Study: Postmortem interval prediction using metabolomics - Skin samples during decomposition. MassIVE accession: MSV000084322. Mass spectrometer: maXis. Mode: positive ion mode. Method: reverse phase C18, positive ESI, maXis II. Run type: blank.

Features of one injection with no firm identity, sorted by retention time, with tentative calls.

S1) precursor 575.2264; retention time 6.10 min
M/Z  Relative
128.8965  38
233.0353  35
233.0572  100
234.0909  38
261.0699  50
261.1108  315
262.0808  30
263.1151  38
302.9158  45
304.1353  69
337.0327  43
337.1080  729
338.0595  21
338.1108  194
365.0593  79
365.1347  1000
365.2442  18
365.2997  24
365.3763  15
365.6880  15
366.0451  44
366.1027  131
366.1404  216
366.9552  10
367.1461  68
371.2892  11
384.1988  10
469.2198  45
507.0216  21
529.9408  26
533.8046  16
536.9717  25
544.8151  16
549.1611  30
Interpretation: C31H36NaO9+; most likely C31H36O9 as [M+Na]+. No structure assigned.
Peaks: 233.0572 C14H10NaO2+; 365.0593 C18H14NaO7+

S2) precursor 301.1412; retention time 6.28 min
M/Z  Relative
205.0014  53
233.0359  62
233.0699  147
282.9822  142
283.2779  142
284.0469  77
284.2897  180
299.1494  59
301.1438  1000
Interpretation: Ion formula C16H22NaO4+; adduct and structure open. Another ion of the same compound would help confirm this.

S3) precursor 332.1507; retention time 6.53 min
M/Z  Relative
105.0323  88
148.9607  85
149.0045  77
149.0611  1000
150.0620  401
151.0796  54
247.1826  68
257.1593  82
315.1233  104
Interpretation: C18H22NO5+; most likely C18H18O5 as [M+NH4]+. No structure assigned. This scan alone may not settle the call.
Peaks: 105.0323 C7H5O+; 149.0611 C9H9O2+ loss of C9H13NO3; 315.1233 C18H19O5+ loss of NH3
Ranked candidates for C18H18O5 [M+NH4]+: Diethylene glycol dibenzoate, O=C(OCCOCCOC(=O)c1ccccc1)c1ccccc1: 32%; something else: 68%

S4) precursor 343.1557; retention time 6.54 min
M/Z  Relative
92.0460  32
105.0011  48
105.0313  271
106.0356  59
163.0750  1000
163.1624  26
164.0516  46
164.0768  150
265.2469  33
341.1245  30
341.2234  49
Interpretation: Tentatively Di(propylene glycol) dibenzoate, CC(COCC(C)OC(=O)c1ccccc1)OC(=O)c1ccccc1 or a related isomer (C20H22O5, [M+H]+). This scan alone may not settle the call.
Peaks: 163.0750 C10H11O2+ loss of C10H12O3
Ranked candidates for C20H22O5 [M+H]+: Di(propylene glycol) dibenzoate, CC(COCC(C)OC(=O)c1ccccc1)OC(=O)c1ccccc1: 44%; 2-(2-benzoyloxypropoxy)propyl benzoate, CC(COC(=O)c1ccccc1)OCC(C)OC(=O)c1ccccc1: 9%; 3-(3-benzoyloxypropoxy)propyl benzoate, O=C(OCCCOCCCOC(=O)c1ccccc1)c1ccccc1: 5%; something else: 42%

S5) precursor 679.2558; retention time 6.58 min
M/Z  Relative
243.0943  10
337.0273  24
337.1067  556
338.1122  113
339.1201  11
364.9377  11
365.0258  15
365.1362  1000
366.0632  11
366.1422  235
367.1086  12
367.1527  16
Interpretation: Ranked ion formulas (unconfirmed): C33H43O15+, score 0.46; C26H48O18P+, score 0.12; C31H44NaO15+, score 0.10.

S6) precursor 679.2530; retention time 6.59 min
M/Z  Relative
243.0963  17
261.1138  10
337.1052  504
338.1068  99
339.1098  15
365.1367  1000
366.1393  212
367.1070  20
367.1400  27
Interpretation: Ranked ion formulas (unconfirmed): C28H43N2O17+, score 0.09.

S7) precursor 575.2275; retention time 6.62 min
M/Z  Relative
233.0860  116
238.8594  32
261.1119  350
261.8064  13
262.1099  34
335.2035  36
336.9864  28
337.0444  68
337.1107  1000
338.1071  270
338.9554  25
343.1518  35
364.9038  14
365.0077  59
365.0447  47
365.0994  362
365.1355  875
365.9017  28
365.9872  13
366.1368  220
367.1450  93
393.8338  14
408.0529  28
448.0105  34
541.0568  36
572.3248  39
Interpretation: C31H36NaO9+; most likely C31H36O9 as [M+Na]+. No structure assigned. This scan alone may not settle the call.
Peaks: 337.1107 C20H17O5+

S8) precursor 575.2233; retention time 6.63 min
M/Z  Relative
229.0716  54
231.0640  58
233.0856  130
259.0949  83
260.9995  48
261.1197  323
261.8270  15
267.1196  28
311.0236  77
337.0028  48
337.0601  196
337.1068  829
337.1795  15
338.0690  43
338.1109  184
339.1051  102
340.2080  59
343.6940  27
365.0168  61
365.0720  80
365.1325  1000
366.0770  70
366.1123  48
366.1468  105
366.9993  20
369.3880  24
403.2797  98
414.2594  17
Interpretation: C31H36NaO9+; most likely C31H36O9 as [M+Na]+. No structure assigned. This scan alone may not settle the call.
Peaks: 229.0716 C10H13O6+; 260.9995 C10H6NaO7+; 365.1325 C20H22NaO5+

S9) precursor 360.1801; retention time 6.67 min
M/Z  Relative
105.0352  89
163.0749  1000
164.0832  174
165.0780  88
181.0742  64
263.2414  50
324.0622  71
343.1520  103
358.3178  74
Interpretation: [M+NH4]+ of C20H22O5; best candidate, uncertain: Di(propylene glycol) dibenzoate, CC(COCC(C)OC(=O)c1ccccc1)OC(=O)c1ccccc1. Likely class: Benzene and substituted derivatives.
Peaks: 105.0352 C7H5O+; 163.0749 C10H11O2+ loss of C10H15NO3; 343.1520 C20H23O5+ loss of NH3
Ranked candidates for C20H22O5 [M+NH4]+: Di(propylene glycol) dibenzoate, CC(COCC(C)OC(=O)c1ccccc1)OC(=O)c1ccccc1: 60%; 2-(2-benzoyloxypropoxy)propyl benzoate, CC(COC(=O)c1ccccc1)OCC(C)OC(=O)c1ccccc1: 14%; 2-(1-benzoyloxypropan-2-yloxy)propyl benzoate, CC(COC(=O)c1ccccc1)OC(C)COC(=O)c1ccccc1: 6%; 3-(3-benzoyloxypropoxy)propyl benzoate, O=C(OCCCOCCCOC(=O)c1ccccc1)c1ccccc1: 4%; something else: 16%

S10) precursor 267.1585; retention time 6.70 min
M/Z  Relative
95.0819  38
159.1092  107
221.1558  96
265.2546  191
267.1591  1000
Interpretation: Tentative composition C15H23O4+.

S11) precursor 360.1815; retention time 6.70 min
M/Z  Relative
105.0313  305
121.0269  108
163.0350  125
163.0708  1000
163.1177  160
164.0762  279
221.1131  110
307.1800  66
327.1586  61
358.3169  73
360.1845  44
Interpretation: Ion formula C20H26NO5+; adduct and structure open. This scan alone may not settle the call. Some main peaks are unassigned, so the spectrum may be mixed.

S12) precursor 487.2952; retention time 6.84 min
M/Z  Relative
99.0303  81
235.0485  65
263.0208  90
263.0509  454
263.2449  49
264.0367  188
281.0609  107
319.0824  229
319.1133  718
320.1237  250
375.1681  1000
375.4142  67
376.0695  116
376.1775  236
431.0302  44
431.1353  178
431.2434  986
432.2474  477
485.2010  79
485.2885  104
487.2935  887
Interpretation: Tentative composition C29H44O4P+. This scan alone may not settle the call.

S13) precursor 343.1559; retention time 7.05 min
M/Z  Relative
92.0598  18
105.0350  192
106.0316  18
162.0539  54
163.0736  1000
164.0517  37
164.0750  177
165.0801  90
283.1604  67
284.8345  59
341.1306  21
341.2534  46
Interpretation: Ion formula C20H23O5+; adduct and structure open. This scan alone may not settle the call. Some main peaks are unassigned, so the spectrum may be mixed.

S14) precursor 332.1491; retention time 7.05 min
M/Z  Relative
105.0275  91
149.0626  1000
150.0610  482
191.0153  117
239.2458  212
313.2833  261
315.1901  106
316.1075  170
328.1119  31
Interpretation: Tentative composition C18H22NO5+. This scan alone may not settle the call. Some main peaks are unassigned, so the spectrum may be mixed.

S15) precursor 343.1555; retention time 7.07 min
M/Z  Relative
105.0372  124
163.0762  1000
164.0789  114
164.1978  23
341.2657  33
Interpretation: [M+H]+ of C20H22O5; best candidate, uncertain: Di(propylene glycol) dibenzoate, CC(COCC(C)OC(=O)c1ccccc1)OC(=O)c1ccccc1. This scan alone may not settle the call.
Peaks: 163.0762 C10H11O2+ loss of C10H12O3
Ranked candidates for C20H22O5 [M+H]+: Di(propylene glycol) dibenzoate, CC(COCC(C)OC(=O)c1ccccc1)OC(=O)c1ccccc1: 56%; 2-(2-benzoyloxypropoxy)propyl benzoate, CC(COC(=O)c1ccccc1)OCC(C)OC(=O)c1ccccc1: 4%; something else: 40%

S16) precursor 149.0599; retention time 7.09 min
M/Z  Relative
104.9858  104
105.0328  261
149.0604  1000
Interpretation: C9H9O2+; most likely C9H8O2 as [M+H]+. No structure assigned. This scan alone may not settle the call.
Peaks: 105.0328 C7H5O+ loss of C2H4O; 149.0604 C9H9O2+ (precursor)
Ranked candidates for C9H8O2 [M+H]+: Cinnamic acid, O=C(O)C=Cc1ccccc1: 35%; Vinyl benzoate, C=COC(=O)c1ccccc1: 5%; something else: 60%
